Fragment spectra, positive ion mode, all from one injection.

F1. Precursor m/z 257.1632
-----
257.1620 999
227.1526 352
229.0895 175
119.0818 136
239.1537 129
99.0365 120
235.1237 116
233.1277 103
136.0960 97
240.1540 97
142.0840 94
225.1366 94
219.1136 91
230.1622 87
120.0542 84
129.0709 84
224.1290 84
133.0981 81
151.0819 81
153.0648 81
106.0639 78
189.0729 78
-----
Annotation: Ion formula probably C16H21N2O+. This scan alone may not settle the call. RT 197 s.

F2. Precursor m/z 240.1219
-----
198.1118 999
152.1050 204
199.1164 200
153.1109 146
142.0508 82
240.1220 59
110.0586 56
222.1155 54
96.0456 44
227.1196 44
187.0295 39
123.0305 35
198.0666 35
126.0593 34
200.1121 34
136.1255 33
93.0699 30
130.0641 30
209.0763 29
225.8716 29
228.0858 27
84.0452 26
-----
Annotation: Ion C12H18NO4+, likely [M+H]+ of C12H17NO4; structure open. This scan alone may not settle the call. Estimated probability 0.77. RT 200 s.
Assigned peaks: 110.0586 C6H8NO+ loss of C6H10O3; 142.0508 C6H8NO3+ loss of C6H10O; 152.1050 C9H14NO+ loss of C3H4O3; 198.1118 C10H16NO3+ loss of C2H2O; 240.1220 C12H18NO4+ (precursor)

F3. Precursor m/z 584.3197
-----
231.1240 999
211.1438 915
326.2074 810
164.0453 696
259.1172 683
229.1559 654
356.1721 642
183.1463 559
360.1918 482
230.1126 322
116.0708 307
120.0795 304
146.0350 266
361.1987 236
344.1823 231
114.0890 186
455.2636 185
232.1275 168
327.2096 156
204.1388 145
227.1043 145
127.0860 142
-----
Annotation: By mass alone: 116.0708 C5H10NO2+. No confident formula. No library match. RT 184 s.

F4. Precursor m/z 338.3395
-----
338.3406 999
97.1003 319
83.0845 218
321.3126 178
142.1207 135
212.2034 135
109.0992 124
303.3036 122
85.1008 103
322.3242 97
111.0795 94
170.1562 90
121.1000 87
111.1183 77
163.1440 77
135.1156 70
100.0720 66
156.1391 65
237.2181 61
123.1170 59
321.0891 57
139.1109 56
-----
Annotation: Ion C22H44NO+, likely [M+H]+ of C22H43NO; structure open. Estimated probability 0.75. RT 471 s.
Assigned peaks: 83.0845 C6H11+; 85.1008 C6H13+; 97.1003 C7H13+; 109.0992 C8H13+; 111.0795 C7H11O+; 121.1000 C9H13+; 123.1170 C9H15+; 135.1156 C10H15+; 139.1109 C9H15O+ loss of C13H29N; 142.1207 C8H16NO+ loss of C14H28; 156.1391 C9H18NO+ loss of C13H26; 237.2181 C16H29O+ loss of C6H15N; 303.3036 C22H39+ loss of H2O + NH3; 321.3126 C22H41O+ loss of NH3; 338.3406 C22H44NO+ (precursor)

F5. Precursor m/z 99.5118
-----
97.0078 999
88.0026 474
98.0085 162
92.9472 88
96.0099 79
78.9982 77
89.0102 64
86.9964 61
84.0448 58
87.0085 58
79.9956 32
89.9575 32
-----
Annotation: No confident formula. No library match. RT 726 s.

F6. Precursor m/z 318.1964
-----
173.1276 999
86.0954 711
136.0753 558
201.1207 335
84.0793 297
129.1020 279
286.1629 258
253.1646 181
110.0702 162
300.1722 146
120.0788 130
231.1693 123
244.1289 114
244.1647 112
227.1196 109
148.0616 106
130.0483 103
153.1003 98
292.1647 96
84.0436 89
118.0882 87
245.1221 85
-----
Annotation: By mass alone: 86.0954 C5H12N+, 84.0793 C5H10N+. Commonly read as 86.0954 (leucine or isoleucine immonium), 84.0793 (lysine or pipecolate immonium), though other structures fit. No confident formula. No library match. RT 128 s.

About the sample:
MS platform: maXis 4G
Run type: blank
Study: AMG Bloom Attack
MassIVE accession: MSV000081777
